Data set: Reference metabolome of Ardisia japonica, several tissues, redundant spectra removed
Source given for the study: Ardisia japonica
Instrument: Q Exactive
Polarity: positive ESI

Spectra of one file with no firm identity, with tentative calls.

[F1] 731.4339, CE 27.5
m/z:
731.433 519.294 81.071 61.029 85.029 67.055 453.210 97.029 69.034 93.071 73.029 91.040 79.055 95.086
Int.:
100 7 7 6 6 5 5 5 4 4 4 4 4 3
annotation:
[C39H64NaO11+ (precursor)] [C27H44NaO8+] [C6H9+] [C2H5O2+] [C4H5O2+] [C5H7+] [C21H34NaO9+] [C5H5O2+] [C4H5O+] [C7H9+] [C3H5O2+] [C3H7O3+] [C6H7+] [C7H11+]
Call: Likely formula C39H64O11 ([M+Na]+, ion C39H64NaO11+). Confidence 0.81.

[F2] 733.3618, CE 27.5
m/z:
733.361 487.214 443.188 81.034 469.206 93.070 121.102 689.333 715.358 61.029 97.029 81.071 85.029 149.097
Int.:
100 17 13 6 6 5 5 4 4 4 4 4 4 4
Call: Low-mass fragments fit 121.102 C9H13+, 93.070 C7H9+, 85.029 C4H5O2+.

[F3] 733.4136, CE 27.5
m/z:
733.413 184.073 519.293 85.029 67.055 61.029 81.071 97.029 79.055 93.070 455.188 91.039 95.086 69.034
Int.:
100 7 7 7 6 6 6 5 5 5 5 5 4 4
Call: Low-mass fragments fit 97.029 C5H5O2+, 93.070 C7H9+, 91.039 C3H7O3+.

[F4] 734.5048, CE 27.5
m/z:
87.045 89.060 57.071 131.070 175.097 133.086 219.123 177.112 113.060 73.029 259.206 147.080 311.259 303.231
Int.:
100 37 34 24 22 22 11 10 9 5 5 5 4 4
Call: Low-mass fragments fit 133.086 C6H13O3+, 131.070 C6H11O3+, 113.060 C6H9O2+.

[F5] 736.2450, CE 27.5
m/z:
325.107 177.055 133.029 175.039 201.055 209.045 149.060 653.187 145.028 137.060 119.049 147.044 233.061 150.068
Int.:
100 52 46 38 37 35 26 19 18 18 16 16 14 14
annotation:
[C19H17O5+] [C10H9O3+] [C8H5O2+] [C10H7O3+] [C12H9O3+] [C10H9O5+] [C9H9O2+] [C33H33O14+ (CH9NO3 lost)] [C9H5O2+] [C8H9O2+] [C8H7O+] [C9H7O2+] [C16H9O2+] [C9H10O2+•]
Call: Likely formula C34H38O17 ([M+NH4]+, ion C34H42NO17+). Confidence 0.73.

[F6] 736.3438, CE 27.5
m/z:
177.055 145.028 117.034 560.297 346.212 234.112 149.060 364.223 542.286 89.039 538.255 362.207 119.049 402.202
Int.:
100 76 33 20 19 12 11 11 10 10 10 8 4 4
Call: Low-mass fragments fit 89.039 C7H5+. Tentative formulas, best first: C39H50N3O11+ 0.16.

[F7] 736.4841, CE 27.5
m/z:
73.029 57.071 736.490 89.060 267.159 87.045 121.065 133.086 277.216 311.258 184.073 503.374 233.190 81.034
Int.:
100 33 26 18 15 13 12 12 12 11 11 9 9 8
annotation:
[C3H5O2+] [C4H9+] [C37H70NO13+ (precursor)] [C4H9O2+] [C15H23O4+] [C4H7O2+] [C8H9O+] [C6H13O3+] [C18H29O2+] [C19H35O3+] [C9H12O4+•] - [C16H25O+] [C5H5O+]
Call: Likely formula C37H66O13 ([M+NH4]+, ion C37H70NO13+). Likely class: Benzene and substituted derivatives. Confidence 0.78.
Possible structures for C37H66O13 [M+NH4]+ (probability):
CC(C)(C)CC(C)(C)c1ccc(OCCOCCOCCOCCOCCOCCOCCOCCOCCOCCOCCOC=O)cc1 (in silico): 13%
CCCCCCCCc1ccc(OCCOCCOCCOCCOCCOCCOCCOCCOCCOCCOCC(=O)OC)cc1: 3%
none of these: 84%

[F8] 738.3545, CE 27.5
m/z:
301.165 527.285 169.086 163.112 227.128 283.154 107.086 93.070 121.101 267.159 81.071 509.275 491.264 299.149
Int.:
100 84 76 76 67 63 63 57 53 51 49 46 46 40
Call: Tentative formulas, best first: C33H56NO17+ 0.79. Top candidate: [M+NH4]+ of C33H52O17. If C33H56NO17+: fragments: 527.285 C27H43O10+, 509.275 C27H41O9+, 301.165 C15H25O6+, 299.149 C15H23O6+, 283.154 C15H23O5+, 267.159 C15H23O4+, 227.128 C12H19O4+, 169.086 C9H13O3+, 163.112 C11H15O+, 121.101 C9H13+, 107.086 C8H11+, 93.070 C7H9+, 81.071 C6H9+.

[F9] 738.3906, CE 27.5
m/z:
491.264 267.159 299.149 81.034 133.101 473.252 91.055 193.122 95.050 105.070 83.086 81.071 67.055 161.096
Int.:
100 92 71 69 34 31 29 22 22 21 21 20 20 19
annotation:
- [C15H23O4+] [C15H23O6+] [C5H5O+] [C10H13+] - [C7H7+] [C12H17O2+] [C6H7O+] [C8H9+] [C6H11+] [C6H9+] [C5H7+] [C11H13O+]
Call: Ion formula probably C34H60NO16+. Confidence 0.56.

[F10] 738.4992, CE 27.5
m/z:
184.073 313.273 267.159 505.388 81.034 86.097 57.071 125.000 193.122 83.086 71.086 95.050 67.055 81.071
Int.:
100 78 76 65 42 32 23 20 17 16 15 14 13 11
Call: Low-mass fragments fit 95.050 C6H7O+, 86.097 C5H12N+, 83.086 C6H11+. Tentative formulas, best first: C41H74NO6P2+ 0.22.

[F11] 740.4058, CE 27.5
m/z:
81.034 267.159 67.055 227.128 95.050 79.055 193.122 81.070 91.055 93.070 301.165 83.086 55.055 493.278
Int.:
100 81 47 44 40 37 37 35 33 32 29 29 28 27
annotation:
[C5H5O+] [C15H23O4+] [C5H7+] [C12H19O4+] [C6H7O+] [C6H7+] [C12H17O2+] [C6H9+] [C7H7+] [C7H9+] [C15H25O6+] [C6H11+] [C4H7+] -
Call: Ion formula probably C34H62NO16+. Confidence 0.56.

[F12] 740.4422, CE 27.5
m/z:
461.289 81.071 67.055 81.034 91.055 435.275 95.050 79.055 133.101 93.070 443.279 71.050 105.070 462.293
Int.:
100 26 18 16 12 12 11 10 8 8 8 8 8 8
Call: Low-mass fragments fit 133.101 C10H13+, 105.070 C8H9+, 95.050 C6H7O+, 93.070 C7H9+, 91.055 C7H7+.

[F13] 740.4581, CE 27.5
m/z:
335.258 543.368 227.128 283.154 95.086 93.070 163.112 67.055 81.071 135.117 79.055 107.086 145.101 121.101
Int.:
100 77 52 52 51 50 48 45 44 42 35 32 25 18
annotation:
[C21H35O3+] [C33H51O6+] [C12H19O4+] [C15H23O5+] [C7H11+] [C7H9+] [C11H15O+] [C5H7+] [C6H9+] [C10H15+] [C6H7+] [C8H11+] [C11H13+] [C9H13+]
Call: Ion formula probably C39H66NO12+. Confidence 0.64.

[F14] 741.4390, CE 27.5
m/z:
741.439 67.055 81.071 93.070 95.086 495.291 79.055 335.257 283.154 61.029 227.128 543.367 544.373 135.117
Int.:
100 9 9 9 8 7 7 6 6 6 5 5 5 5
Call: Low-mass fragments fit 135.117 C10H15+, 95.086 C7H11+, 93.070 C7H9+.

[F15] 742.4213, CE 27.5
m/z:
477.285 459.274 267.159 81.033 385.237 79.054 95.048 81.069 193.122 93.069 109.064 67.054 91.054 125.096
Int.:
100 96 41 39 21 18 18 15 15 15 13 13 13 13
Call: Low-mass fragments fit 125.096 C8H13O+, 81.069 C6H9+, 81.033 C5H5O+, 79.054 C6H7+, 67.054 C5H7+.

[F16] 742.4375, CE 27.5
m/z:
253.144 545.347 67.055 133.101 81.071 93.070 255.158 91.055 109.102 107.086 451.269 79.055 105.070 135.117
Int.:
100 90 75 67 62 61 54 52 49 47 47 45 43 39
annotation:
[C14H21O4+] [C32H49O7+] [C5H7+] [C10H13+] [C6H9+] [C7H9+] [C14H23O4+] [C7H7+] [C8H13+] [C8H11+] [C25H39O7+] [C6H7+] [C8H9+] [C10H15+]
Call: Likely formula C38H60O13 ([M+NH4]+, ion C38H64NO13+). Confidence 0.76.

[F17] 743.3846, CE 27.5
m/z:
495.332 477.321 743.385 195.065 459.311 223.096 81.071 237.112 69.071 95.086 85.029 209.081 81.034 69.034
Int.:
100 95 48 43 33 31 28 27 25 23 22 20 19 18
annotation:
[C28H47O7+] [C28H45O6+] [C37H59O15+ (precursor)] [C10H11O4+] [C28H43O5+] [C12H15O4+] [C6H9+] [C13H17O4+] [C5H9+] [C7H11+] [C4H5O2+] [C11H13O4+] [C5H5O+] [C4H5O+]
Call: Ion formula probably C37H59O15+. Confidence 0.77.

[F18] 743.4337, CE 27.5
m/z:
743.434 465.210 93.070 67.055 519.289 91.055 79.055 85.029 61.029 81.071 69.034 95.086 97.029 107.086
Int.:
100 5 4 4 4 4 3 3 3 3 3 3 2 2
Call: Low-mass fragments fit 97.029 C5H5O2+, 95.086 C7H11+, 93.070 C7H9+, 91.055 C7H7+, 85.029 C4H5O2+, 79.055 C6H7+.

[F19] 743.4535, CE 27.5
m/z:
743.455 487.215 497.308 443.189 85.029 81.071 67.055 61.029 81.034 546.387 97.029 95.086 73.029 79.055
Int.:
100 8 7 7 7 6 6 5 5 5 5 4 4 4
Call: Low-mass fragments fit 97.029 C5H5O2+, 95.086 C7H11+.

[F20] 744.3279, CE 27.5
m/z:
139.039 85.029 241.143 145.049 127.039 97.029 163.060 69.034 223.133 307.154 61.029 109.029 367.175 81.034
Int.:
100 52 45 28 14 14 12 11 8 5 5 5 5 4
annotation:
[C7H7O3+] [C4H5O2+] [C13H21O4+] [C6H9O4+] [C6H7O3+] [C5H5O2+] [C6H11O5+] [C4H5O+] [C13H19O3+] [C17H23O5+] [C2H5O2+] [C6H5O2+] [C19H27O7+] [C5H5O+]
Call: Likely formula C31H50O19 ([M+NH4]+, ion C31H54NO19+). Confidence 0.75.

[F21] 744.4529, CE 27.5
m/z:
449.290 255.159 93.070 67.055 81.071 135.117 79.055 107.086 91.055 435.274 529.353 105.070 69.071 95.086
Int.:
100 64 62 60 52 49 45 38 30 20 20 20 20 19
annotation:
[C26H41O6+] [C14H23O4+] [C7H9+] [C5H7+] [C6H9+] [C10H15+] [C6H7+] [C8H11+] [C7H7+] [C25H39O6+] - [C8H9+] [C5H9+] [C7H11+]
Call: Ion formula probably C38H66NO13+. Confidence 0.56.

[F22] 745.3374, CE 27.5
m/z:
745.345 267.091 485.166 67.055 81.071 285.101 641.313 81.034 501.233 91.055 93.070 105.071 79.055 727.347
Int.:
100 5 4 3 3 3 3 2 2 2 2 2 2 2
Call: Low-mass fragments fit 93.070 C7H9+, 91.055 C7H7+.

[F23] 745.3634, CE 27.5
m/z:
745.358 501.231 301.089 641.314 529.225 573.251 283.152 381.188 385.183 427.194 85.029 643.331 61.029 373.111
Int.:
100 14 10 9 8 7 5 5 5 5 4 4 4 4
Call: Low-mass fragments fit 85.029 C4H5O2+.

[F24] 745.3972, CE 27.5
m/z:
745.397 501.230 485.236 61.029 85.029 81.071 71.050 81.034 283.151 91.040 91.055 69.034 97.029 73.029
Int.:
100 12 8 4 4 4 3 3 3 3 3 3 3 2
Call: Low-mass fragments fit 97.029 C5H5O2+, 91.055 C7H7+, 91.040 C3H7O3+.

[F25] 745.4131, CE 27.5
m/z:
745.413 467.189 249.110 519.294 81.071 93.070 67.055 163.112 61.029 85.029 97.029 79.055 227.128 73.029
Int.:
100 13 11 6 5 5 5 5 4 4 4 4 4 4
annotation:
[C39H62NaO12+ (precursor)] [C21H32NaO10+] [C12H18NaO4+] [C27H44NaO8+] [C6H9+] [C7H9+] [C5H7+] [C11H15O+] [C2H5O2+] [C4H5O2+] [C5H5O2+] [C6H7+] [C12H19O4+] [C3H5O2+]
Call: Likely formula C39H62O12 ([M+Na]+, ion C39H62NaO12+). Confidence 0.78.

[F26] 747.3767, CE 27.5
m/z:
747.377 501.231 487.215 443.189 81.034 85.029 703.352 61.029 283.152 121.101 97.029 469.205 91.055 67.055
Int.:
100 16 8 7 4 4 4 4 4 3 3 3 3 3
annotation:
[C34H60NaO16+ (precursor)] [C22H38NaO11+] [C21H36NaO11+] [C19H32NaO10+] [C5H5O+] [C4H5O2+] - [C2H5O2+] [C13H24NaO5+] [C9H13+] [C5H5O2+] [C21H34NaO10+] [C7H7+] [C5H7+]
Call: Likely formula C34H60O16 ([M+Na]+, ion C34H60NaO16+). Confidence 0.77.

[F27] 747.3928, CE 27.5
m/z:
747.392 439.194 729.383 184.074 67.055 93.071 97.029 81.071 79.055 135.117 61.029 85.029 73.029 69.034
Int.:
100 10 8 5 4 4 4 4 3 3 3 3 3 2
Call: Precursor loses H2O to 729.383. Low-mass fragments fit 135.117 C10H15+, 97.029 C5H5O2+, 85.029 C4H5O2+.

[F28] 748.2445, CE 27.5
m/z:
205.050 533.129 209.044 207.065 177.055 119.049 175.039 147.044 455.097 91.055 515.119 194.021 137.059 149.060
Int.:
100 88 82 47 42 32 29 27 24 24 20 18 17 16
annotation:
[C11H9O4+] [C25H25O13+] [C10H9O5+] [C11H11O4+] [C10H9O3+] [C8H7O+] [C10H7O3+] [C9H7O2+] [C23H19O10+] [C7H7+] [C25H23O12+] [C9H6O5+•] [C8H9O2+] [C9H9O2+]
Call: Ion formula probably C35H42NO17+. Confidence 0.60.

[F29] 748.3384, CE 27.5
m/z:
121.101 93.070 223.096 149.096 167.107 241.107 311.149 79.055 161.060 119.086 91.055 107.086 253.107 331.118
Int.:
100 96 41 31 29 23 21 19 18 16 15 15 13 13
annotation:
[C9H13+] [C7H9+] [C12H15O4+] [C10H13O+] [C10H15O2+] [C12H17O5+] [C16H23O6+] [C6H7+] [C10H9O2+] [C9H11+] [C7H7+] [C8H11+] [C13H17O5+] [C18H19O6+]
Call: Likely formula C34H50O17 ([M+NH4]+, ion C34H54NO17+). Confidence 0.81.
